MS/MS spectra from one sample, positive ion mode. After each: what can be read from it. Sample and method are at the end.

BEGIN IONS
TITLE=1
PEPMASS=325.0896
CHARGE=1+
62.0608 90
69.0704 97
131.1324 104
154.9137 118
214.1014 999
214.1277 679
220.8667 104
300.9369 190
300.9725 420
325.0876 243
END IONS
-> Low-mass fragments fit 69.0704 C5H9+, 62.0608 C2H8NO+. No confident formula. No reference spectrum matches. The spectrum may be mixed. RT = 3.9 min Energy setting: 40.

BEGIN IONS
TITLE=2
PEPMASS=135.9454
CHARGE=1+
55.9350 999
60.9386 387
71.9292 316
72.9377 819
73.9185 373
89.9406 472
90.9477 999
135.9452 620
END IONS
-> Reads as inorganic or metal-containing ion. The spectrum may be mixed. RT = 4.0 min Energy setting: 40.

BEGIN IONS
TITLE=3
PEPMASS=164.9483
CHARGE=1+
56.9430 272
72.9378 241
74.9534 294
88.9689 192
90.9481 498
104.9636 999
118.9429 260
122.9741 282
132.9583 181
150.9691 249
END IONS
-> Reads as inorganic or metal-containing ion. The spectrum may be mixed. RT = 4.0 min Energy setting: 40.

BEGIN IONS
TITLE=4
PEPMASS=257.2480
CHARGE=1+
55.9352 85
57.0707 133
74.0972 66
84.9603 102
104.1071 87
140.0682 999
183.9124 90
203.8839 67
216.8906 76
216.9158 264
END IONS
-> Low-mass fragments fit 57.0707 C4H9+. No confident formula. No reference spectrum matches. The spectrum may be mixed. RT = 4.0 min Energy setting: 40.

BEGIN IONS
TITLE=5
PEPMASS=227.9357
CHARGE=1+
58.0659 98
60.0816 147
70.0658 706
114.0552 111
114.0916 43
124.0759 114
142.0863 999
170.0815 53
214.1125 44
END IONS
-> No confident formula. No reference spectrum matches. RT = 4.0 min Energy setting: 40.

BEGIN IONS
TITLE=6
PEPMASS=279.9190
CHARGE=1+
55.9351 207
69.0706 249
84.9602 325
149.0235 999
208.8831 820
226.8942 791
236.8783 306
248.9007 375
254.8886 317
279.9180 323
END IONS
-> Low-mass fragments fit 69.0706 C5H9+. No confident formula. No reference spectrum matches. The spectrum may be mixed. RT = 4.0 min Energy setting: 40.

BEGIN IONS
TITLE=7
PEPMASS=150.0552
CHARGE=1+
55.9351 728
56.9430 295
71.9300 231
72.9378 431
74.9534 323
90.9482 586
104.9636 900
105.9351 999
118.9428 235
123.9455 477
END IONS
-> Reads as inorganic or metal-containing ion. The spectrum may be mixed. RT = 4.0 min Energy setting: 40.

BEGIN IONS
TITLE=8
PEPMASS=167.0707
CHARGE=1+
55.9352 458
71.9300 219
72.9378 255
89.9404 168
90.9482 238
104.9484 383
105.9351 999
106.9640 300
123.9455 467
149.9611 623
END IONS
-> Composition C9H11O3+; not identified further. Possibly formed in the source. Some main peaks are unassigned, so the spectrum may be mixed. The spectrum may be mixed. RT = 4.0 min Energy setting: 40.

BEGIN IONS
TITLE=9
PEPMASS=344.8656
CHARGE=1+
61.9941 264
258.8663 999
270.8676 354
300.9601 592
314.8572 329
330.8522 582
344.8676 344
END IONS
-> Reads as inorganic or metal-containing ion. RT = 4.0 min Energy setting: 40.

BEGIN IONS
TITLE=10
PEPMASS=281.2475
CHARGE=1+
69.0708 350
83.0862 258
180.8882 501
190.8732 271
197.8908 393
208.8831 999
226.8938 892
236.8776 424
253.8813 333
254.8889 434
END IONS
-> Best ion formula, uncertain: C18H33O2+. This spectrum alone may not be enough to confirm it. Some main peaks are unassigned, so the spectrum may be mixed. The spectrum may be mixed. RT = 4.1 min Energy setting: 40.

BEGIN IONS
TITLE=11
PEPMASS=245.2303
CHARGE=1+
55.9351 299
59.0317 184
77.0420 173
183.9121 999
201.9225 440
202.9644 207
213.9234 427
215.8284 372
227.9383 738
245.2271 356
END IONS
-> No confident formula. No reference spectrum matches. The spectrum may be mixed. RT = 4.1 min Energy setting: 40.

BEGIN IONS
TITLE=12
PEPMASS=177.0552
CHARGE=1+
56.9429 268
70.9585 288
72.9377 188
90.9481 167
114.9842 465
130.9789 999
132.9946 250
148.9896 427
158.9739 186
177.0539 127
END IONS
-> Best ion formula, uncertain: C10H9O3+. Possibly formed in the source. Some main peaks are unassigned, so the spectrum may be mixed. The spectrum may be mixed. RT = 4.1 min Energy setting: 40.

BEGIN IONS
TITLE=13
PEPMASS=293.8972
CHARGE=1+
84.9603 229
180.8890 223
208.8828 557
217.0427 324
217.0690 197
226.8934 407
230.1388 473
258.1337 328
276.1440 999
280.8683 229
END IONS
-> No confident formula. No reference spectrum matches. The spectrum may be mixed. RT = 4.1 min Energy setting: 40.

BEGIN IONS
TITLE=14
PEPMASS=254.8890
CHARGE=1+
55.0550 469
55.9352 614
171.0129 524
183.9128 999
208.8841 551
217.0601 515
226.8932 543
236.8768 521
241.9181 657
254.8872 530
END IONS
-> Mass differences fit CH2O2 to 208.8841. No confident formula. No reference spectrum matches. The spectrum may be mixed. RT = 4.1 min Energy setting: 40.

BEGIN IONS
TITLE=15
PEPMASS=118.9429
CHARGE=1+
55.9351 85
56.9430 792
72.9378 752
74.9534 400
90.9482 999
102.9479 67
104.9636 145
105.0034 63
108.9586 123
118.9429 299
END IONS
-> Reads as inorganic or metal-containing ion. RT = 4.1 min Energy setting: 40.

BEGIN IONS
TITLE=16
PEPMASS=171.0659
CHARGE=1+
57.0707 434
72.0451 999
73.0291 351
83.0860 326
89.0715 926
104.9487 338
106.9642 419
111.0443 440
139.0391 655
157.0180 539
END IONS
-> Mass differences fit CH4O to 139.0391, C2H4O2 to 111.0443. Low-mass fragments fit 111.0443 C6H7O2+, 89.0715 C3H9N2O+, 83.0860 C6H11+, 73.0291 C3H5O2+, 57.0707 C4H9+. No confident formula. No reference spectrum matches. The spectrum may be mixed. RT = 4.1 min Energy setting: 40.

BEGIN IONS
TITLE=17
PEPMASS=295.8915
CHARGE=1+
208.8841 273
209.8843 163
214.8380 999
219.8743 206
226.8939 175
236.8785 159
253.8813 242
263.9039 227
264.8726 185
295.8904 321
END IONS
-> Reads as inorganic or metal-containing ion. The spectrum may be mixed. RT = 4.2 min Energy setting: 40.

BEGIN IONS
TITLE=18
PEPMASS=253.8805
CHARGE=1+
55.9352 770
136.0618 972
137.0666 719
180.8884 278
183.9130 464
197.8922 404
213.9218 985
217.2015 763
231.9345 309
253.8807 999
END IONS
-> Reads as inorganic or metal-containing ion. The spectrum may be mixed. RT = 4.2 min Energy setting: 40.

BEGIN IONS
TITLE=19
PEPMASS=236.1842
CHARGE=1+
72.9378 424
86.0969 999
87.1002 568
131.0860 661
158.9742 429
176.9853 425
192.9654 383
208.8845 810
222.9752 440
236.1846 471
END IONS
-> Best ion formula, uncertain: C14H23N2O+. The selected precursor is its M+1 isotope peak. The spectrum may be mixed. RT = 4.2 min Energy setting: 40.

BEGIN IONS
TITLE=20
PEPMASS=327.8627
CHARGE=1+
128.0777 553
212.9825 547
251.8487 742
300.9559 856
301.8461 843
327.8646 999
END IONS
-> Reads as inorganic or metal-containing ion. RT = 4.2 min Energy setting: 40.

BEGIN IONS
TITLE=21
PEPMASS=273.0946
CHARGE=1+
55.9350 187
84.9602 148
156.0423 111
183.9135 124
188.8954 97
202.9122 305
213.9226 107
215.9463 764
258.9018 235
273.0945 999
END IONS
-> Reads as inorganic or metal-containing ion. This scan alone may not settle the call. RT = 4.2 min Energy setting: 40.

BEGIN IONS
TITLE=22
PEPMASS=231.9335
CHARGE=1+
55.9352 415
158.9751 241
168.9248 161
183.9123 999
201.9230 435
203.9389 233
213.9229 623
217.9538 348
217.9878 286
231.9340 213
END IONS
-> Reads as inorganic or metal-containing ion. The spectrum may be mixed. RT = 4.3 min Energy setting: 40.

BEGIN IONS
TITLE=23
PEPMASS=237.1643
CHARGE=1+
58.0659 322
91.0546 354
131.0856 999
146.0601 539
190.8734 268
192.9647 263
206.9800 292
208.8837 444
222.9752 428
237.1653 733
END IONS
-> Low-mass fragments fit 131.0856 C10H11+, 91.0546 C7H7+, 58.0659 C3H8N+. No confident formula. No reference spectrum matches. The spectrum may be mixed. RT = 4.3 min Energy setting: 40.

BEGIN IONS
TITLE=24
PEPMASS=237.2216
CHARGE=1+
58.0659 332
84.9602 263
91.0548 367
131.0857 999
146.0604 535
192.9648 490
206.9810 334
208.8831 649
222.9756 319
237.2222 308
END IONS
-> No confident formula. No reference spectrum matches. The spectrum may be mixed. RT = 4.3 min Energy setting: 40.

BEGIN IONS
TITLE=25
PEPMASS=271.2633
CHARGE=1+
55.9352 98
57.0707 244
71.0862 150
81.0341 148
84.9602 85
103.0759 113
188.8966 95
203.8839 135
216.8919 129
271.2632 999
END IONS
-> Likely formula C17H34O2 ([M+H]+, ion C17H35O2+). RT = 4.3 min Energy setting: 40.

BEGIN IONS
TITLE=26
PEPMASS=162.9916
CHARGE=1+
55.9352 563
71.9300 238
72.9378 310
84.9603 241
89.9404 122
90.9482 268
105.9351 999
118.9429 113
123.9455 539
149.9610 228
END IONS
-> Reads as inorganic or metal-containing ion. The spectrum may be mixed. RT = 4.3 min Energy setting: 40.

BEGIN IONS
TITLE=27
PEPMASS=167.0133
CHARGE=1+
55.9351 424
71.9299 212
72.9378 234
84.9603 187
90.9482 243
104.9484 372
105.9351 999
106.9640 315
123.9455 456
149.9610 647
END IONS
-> Reads as inorganic or metal-containing ion. The spectrum may be mixed. RT = 4.3 min Energy setting: 40.

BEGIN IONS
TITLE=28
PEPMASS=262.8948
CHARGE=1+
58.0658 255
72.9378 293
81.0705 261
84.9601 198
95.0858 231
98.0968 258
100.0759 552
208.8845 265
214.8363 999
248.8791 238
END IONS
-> Low-mass fragments fit 58.0658 C3H8N+. No confident formula. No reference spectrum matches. The spectrum may be mixed. RT = 4.3 min Energy setting: 40.

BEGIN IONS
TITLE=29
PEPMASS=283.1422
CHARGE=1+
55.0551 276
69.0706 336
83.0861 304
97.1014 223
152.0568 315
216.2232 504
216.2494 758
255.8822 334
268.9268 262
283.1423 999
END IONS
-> Low-mass fragments fit 97.1014 C7H13+, 83.0861 C6H11+, 69.0706 C5H9+, 55.0551 C4H7+. No confident formula. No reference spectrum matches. The spectrum may be mixed. RT = 4.4 min Energy setting: 40.

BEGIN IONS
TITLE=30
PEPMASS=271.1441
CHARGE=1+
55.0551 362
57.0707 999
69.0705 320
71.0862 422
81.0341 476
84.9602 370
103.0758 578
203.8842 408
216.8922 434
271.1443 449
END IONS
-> Low-mass fragments fit 103.0758 C5H11O2+, 81.0341 C5H5O+, 71.0862 C5H11+, 69.0705 C5H9+, 57.0707 C4H9+, 55.0551 C4H7+. No confident formula. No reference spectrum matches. The spectrum may be mixed. RT = 4.4 min Energy setting: 40.

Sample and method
Organism or sample type: Triticum aestivum
MS platform: Thermo Q Exactive HF-X Orbitrap
Method: positive polarity, C18
Strain: Zhengmai 7698
Extract: 80% methanol
Material: grain
Run details: sample source: wheat grains; cultivar: ZM7698
Title: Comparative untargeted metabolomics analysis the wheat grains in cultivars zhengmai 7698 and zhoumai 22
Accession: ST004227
